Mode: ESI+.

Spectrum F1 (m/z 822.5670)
# 20-100%
763.4871 [C43H72O9P+ loss of C3H9N],639.4941,184.0748
# 5-20%
820.5176,819.6091,784.5861,765.4980 [C43H74O9P+ loss of C3H7N],764.4918,761.5928,760.5205 [C44H75NO7P+ loss of C2H6O2],679.5900 [C42H79O6+],646.6586,645.5559,640.5110,619.5102,556.3435,524.4399,499.1718,495.4348,483.1584,479.2295,369.1966,337.2690,283.9946 [C10H7NO7P+],215.0915 [C10H15O5+],185.0741,183.2071,179.1348,162.9606,157.1240,149.1300,146.9894,121.0846 [C5H13O3+],116.9749,104.1098,86.0969 [C5H12N+]
What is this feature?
Probably PC 38:6;O, C46H80NO9P, as [M+H]+. (p = 0.75). Elutes at 9.3 min.

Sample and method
Source given for the study: Homo sapiens
Mass spectrometer: maXis
Preparation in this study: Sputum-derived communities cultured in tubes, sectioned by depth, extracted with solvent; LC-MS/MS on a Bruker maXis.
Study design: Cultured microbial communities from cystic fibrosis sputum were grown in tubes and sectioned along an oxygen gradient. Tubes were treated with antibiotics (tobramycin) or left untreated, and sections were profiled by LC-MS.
Material: sputum culture section
Treatment: untreated
Dataset: 3D WinCF Tubes
